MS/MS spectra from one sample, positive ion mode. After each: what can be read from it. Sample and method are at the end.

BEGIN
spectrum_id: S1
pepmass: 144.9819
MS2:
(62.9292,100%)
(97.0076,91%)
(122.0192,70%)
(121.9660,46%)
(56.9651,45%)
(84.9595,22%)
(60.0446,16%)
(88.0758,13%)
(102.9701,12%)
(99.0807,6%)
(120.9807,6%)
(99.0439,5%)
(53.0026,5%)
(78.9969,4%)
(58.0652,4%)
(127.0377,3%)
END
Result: No confident formula. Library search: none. Elutes at 483 s.

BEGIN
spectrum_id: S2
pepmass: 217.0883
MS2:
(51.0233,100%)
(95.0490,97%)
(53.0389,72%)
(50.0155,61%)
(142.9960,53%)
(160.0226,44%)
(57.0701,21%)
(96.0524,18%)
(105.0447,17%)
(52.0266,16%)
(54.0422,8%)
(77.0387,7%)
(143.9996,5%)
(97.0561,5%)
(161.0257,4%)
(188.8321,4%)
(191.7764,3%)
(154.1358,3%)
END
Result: By mass alone: 95.0490 C6H7O+, 57.0701 C4H9+, 53.0389 C4H5+, 51.0233 C4H3+. Candidate ion formulas, none certain: C10H17O3S+ 0.17. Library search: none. Elutes at 482 s.

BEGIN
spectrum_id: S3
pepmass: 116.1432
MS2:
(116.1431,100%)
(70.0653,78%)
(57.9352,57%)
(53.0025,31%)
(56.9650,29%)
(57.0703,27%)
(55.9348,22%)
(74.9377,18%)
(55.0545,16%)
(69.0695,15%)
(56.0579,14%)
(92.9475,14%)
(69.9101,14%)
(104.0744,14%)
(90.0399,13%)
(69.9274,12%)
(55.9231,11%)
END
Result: Mass differences fit C3H9N to 57.0703. By mass alone: 57.0703 C4H9+. No confident formula. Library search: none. Elutes at 482 s.

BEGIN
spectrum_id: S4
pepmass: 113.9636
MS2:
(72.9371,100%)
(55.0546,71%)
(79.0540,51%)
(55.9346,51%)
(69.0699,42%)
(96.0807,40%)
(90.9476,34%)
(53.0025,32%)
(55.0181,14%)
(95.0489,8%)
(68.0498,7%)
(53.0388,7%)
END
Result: Likely iron adduct ion: FeC2H4NO+. (p = 0.93). Elutes at 482 s.

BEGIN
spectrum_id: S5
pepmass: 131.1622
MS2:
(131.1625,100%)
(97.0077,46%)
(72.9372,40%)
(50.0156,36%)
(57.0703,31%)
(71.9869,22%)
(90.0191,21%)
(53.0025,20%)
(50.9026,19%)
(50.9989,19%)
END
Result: Ion formula probably C8H20N+. What was isolated is the M+1 isotope of that ion. Elutes at 481 s.

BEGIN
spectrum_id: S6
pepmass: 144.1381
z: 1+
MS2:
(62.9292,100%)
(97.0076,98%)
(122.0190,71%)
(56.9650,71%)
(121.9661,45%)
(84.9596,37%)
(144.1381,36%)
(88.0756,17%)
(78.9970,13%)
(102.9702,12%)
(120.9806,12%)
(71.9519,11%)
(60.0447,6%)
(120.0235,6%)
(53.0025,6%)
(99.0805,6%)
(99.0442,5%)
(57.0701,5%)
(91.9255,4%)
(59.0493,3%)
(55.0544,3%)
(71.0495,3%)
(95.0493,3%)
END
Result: Ion C8H18NO+, likely [M+H]+ of C8H17NO; structure open. Much of the strong signal is not assigned to this ion. Elutes at 481 s.

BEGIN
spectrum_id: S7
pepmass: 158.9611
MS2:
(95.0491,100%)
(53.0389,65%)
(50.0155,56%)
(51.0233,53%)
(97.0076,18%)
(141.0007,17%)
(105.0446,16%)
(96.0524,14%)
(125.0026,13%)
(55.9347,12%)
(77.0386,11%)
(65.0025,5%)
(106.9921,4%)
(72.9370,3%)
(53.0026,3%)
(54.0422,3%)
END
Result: No confident formula. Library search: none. Elutes at 485 s.

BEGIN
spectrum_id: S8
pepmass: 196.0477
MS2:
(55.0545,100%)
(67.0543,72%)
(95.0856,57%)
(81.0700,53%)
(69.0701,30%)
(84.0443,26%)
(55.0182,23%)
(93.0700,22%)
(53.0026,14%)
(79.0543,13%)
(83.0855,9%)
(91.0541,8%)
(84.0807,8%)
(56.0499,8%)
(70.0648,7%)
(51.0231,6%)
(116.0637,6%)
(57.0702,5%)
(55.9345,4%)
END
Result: By mass alone: 91.0541 C7H7+, 84.0443 C4H6NO+, 56.0499 C3H6N+, 55.0182 C3H3O+, 51.0231 C4H3+. No confident formula. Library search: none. Elutes at 483 s.

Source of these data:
Sample origin: Homo sapiens
Instrument: Q Exactive
Sample: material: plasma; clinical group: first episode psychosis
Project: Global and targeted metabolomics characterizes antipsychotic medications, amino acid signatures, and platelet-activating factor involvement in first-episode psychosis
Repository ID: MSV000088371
